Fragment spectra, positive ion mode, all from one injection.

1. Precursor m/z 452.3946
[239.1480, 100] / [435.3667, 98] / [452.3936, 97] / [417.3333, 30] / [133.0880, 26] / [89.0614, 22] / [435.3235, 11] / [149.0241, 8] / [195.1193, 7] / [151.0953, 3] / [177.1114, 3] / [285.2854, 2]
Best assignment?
Composition C24H54NO6+; not identified further. This scan alone may not settle the call. (p = 0.93). It comes off at 157 s.

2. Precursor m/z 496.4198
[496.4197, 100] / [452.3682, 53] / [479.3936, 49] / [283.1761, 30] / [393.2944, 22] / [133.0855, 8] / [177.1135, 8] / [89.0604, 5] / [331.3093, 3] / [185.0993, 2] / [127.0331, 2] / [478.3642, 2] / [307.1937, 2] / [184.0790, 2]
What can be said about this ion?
Ion C26H58NO7+, likely [M+NH4]+ of C26H54O7; structure open. (p = 0.76). It comes off at 159 s.
Chance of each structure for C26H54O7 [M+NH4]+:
0.49 3,6,9,12,15,18-Hexaoxadotriacontan-1-ol, CCCCCCCCCCCCCCOCCOCCOCCOCCOCCOCCO
0.51 none of these

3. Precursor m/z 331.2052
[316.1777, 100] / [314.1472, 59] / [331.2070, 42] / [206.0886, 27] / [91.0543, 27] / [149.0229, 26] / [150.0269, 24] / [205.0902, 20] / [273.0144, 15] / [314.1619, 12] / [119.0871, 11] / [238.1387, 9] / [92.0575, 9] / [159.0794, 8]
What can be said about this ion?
Composition C24H27O+; not identified further. This ion alone may not settle the call. Some main peaks are unassigned, so the spectrum may be mixed. It comes off at 125 s.

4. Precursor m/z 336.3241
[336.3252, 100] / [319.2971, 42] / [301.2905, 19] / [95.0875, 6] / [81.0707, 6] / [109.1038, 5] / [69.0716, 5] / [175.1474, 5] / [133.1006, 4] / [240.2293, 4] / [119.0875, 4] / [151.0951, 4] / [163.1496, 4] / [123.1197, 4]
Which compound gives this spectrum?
Mass differences fit H2O + NH3 to 301.2905. By mass alone: 81.0707 C6H9+. Formula: undetermined. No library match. It comes off at 125 s.

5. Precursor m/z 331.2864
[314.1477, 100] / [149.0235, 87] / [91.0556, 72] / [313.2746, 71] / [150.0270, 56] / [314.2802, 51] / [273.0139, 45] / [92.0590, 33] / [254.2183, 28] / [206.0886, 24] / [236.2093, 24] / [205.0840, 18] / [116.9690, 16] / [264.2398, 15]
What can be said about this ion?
By mass alone: 91.0556 C7H7+. Possible markers: 91.0556 (benzyl or tropylium). Formula: undetermined. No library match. It comes off at 170 s.

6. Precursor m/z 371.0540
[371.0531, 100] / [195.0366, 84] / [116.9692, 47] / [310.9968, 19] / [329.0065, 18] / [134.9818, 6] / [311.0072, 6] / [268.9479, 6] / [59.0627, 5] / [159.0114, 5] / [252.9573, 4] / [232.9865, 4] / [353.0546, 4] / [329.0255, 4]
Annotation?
Likely metal adduct ion. (p = 0.78). It comes off at 145 s.

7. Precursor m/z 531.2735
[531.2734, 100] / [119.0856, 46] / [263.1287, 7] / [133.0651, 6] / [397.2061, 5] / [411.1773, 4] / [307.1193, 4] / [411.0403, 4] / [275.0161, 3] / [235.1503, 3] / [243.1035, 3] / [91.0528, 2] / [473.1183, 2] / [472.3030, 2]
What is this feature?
Tentative composition C33H39O6+. This ion alone may not settle the call. (p = 0.71). It comes off at 133 s.

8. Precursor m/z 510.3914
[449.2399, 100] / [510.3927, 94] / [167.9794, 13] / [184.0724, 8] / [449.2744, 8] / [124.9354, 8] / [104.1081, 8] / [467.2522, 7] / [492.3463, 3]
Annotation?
Composition C26H57NO6P+; not identified further. It comes off at 172 s.

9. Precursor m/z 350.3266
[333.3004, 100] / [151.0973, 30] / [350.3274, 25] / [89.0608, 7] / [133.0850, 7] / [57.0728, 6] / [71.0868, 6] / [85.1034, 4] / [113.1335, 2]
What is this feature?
Fragments: 333.3004 C19H41O4+, 151.0973 C6H15O4+. [M+NH4]+ of C19H40O4; a weak lead is 2-[2-(2-tridecoxyethoxy)ethoxy]ethanol, CCCCCCCCCCCCCOCCOCCOCCO or something close to it. (p = 0.51). It comes off at 117 s.
Chance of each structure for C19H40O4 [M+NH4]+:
0.35 2-[2-(2-tridecoxyethoxy)ethoxy]ethanol, CCCCCCCCCCCCCOCCOCCOCCO
0.05 2-[2-[2-(11-methyldodecoxy)ethoxy]ethoxy]ethanol, CC(C)CCCCCCCCCCOCCOCCOCCO
0.60 none of these

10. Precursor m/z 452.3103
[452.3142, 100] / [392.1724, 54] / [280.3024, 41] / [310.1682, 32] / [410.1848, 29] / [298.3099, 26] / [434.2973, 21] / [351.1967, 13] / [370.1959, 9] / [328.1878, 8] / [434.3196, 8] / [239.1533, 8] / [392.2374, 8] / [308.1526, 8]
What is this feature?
Tentative composition C22H47NO6P+. This scan alone may not settle the call. It comes off at 141 s.

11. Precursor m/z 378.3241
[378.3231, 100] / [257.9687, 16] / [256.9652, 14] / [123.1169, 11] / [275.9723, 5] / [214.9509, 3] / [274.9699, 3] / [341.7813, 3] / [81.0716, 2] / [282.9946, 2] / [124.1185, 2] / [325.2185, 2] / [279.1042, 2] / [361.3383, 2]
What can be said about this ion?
By mass alone: 123.1169 C9H15+. Formula: undetermined. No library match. It comes off at 158 s.

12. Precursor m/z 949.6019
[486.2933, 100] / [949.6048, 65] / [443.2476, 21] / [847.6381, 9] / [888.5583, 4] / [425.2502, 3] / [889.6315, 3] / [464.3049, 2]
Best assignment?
Tentative composition C46H92N2NaO12P2+. This ion alone may not settle the call. (p = 0.52). It comes off at 134 s.

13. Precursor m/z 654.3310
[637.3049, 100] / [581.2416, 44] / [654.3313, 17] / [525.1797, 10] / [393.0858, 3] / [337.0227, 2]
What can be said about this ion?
Fragments: 637.3049 C33H51O8P2+, 581.2416 C29H43O8P2+. [M+NH4]+ of C33H50O8P2; best candidate, uncertain: CC(C)(C)c1ccc(OP2(=O)OCC3(CO2)COP(=O)(Oc2ccc(C(C)(C)C)cc2C(C)(C)C)OC3)c(C(C)(C)C)c1. (p = 0.50). It comes off at 167 s.
Chance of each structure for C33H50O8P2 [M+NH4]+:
0.50 CC(C)(C)c1ccc(OP2(=O)OCC3(CO2)COP(=O)(Oc2ccc(C(C)(C)C)cc2C(C)(C)C)OC3)c(C(C)(C)C)c1
0.50 none of these

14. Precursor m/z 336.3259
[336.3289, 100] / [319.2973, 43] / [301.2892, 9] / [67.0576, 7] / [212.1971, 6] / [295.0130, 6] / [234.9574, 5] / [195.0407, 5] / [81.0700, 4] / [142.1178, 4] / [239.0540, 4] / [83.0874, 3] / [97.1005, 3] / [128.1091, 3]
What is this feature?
Fragment formulas: 301.2892 C22H37+, 81.0700 C6H9+. Tentative composition C22H42NO+. It comes off at 161 s.

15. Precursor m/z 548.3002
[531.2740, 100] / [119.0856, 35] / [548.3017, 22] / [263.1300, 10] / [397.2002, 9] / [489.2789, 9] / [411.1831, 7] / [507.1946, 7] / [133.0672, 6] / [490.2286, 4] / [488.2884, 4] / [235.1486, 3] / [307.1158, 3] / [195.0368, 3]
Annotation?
Ion C33H42NO6+, likely [M+NH4]+ of C33H38O6; structure open. (p = 0.88). It comes off at 137 s.

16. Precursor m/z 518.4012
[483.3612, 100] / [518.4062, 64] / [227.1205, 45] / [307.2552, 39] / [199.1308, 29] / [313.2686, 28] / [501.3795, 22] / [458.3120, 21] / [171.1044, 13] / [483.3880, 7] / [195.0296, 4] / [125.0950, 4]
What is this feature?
Mass differences fit NH3 to 501.3795. Tentative composition C28H56NO7+. This scan alone may not settle the call. It comes off at 157 s.

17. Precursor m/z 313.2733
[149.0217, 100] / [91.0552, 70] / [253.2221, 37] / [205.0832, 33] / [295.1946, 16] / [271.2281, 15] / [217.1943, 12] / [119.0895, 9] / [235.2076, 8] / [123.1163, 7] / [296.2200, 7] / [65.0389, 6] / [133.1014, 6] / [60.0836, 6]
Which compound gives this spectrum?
Mass differences fit C3H6 to 271.2281. By mass alone: 91.0552 C7H7+, 65.0389 C5H5+. Possible markers: 91.0552 (benzyl or tropylium). Formula: undetermined. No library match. It comes off at 156 s.

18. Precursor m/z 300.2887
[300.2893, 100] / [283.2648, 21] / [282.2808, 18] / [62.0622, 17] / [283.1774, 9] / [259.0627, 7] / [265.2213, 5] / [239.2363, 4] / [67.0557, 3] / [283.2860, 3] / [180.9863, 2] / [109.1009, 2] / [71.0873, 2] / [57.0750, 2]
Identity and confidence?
Mass differences fit NH3 to 283.2648, H2O to 282.2808. Main product ions: 283.2648 C18H35O2+, 282.2808 C18H36NO+. [M+H]+ of C18H37NO2; a weak lead is Palmitoylethanolamide, CCCCCCCCCCCCCCCC(=O)NCCO or something close to it. It comes off at 143 s.

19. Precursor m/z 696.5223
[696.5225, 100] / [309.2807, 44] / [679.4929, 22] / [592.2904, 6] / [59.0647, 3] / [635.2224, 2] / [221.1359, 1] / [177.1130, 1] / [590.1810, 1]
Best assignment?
[M+NH4]+ of C36H70O11; a weak lead is CCCCCCCCC=CCCCCCCCC(=O)OCCOCCOCCOCCOCCOCCOCCOCCOCCO or something close to it. (p = 0.62). It comes off at 175 s.
Chance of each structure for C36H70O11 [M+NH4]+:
0.62 CCCCCCCCC=CCCCCCCCC(=O)OCCOCCOCCOCCOCCOCCOCCOCCOCCO
0.38 none of these

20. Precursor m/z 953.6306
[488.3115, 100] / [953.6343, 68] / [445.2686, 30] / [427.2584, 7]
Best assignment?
Tentative composition C46H96N2NaO12P2+. This ion alone may not settle the call. (p = 0.78). It comes off at 178 s.

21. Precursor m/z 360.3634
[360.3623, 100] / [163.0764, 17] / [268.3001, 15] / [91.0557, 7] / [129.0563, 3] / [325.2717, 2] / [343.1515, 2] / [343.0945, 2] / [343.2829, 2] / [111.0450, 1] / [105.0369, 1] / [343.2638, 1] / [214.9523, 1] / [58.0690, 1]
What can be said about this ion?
Composition C25H46N+; not identified further. It comes off at 126 s.

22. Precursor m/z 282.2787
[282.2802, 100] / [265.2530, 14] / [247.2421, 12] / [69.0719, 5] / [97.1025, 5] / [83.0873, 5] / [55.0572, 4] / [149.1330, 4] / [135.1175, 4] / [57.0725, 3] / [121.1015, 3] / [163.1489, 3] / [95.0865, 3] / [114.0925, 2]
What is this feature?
Mass differences fit NH3 to 265.2530, H2O + NH3 to 247.2421. A weak lead: FA 18:1 amide, C18H35NO, [M+H]+. (p = 0.54). It comes off at 163 s.

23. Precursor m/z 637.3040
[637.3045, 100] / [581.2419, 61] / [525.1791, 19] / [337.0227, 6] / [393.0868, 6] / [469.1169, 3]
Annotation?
Tentative composition C33H51O8P2+. This ion alone may not settle the call. (p = 0.59). It comes off at 160 s.

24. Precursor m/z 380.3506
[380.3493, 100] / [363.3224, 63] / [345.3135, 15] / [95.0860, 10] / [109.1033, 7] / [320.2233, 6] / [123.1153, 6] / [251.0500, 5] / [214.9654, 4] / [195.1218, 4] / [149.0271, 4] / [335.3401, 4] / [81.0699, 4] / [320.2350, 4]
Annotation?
By mass alone: 95.0860 C7H11+, 81.0699 C6H9+. Formula: undetermined. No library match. It comes off at 171 s.

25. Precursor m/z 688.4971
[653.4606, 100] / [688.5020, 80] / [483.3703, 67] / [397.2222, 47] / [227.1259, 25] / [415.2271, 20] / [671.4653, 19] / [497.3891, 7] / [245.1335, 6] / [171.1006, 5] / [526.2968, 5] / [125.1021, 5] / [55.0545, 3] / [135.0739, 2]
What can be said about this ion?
Tentative composition C37H70NO10+. It comes off at 157 s.

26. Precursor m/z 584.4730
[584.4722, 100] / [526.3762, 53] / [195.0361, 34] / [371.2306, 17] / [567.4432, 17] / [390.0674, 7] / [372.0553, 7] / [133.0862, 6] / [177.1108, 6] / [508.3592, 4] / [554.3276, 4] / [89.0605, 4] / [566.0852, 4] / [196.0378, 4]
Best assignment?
Composition C30H66NO9+; not identified further. This scan alone may not settle the call. It comes off at 147 s.

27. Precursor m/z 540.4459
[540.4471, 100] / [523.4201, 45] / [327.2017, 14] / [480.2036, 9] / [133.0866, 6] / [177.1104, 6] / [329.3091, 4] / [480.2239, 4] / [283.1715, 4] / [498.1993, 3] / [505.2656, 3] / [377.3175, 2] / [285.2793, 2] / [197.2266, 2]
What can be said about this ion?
Tentative composition C28H62NO8+. This scan alone may not settle the call. (p = 0.70). It comes off at 154 s.
Chance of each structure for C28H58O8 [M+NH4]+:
0.24 CCCCCCCCCCCCCCOCCOCCOCCOCCOCCOCCOCCO
0.76 none of these

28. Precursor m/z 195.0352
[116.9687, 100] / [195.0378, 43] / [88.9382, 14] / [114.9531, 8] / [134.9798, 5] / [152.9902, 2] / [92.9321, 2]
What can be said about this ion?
Likely inorganic or metal-containing ion. (p = 0.80). It comes off at 143 s.

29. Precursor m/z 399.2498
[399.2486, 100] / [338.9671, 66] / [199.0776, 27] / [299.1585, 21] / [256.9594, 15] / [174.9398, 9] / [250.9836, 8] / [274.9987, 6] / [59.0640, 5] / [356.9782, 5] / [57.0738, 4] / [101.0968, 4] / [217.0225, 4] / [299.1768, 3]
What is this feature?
Tentative composition C18H40O7P+. Some main peaks are unassigned, so the spectrum may be mixed. It comes off at 154 s.

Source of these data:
Organism or sample type: Mus musculus
This injection: method: positive ion mode; genotype: db/db diabetic; health: diabetic; material: Sciatic Nerve
Data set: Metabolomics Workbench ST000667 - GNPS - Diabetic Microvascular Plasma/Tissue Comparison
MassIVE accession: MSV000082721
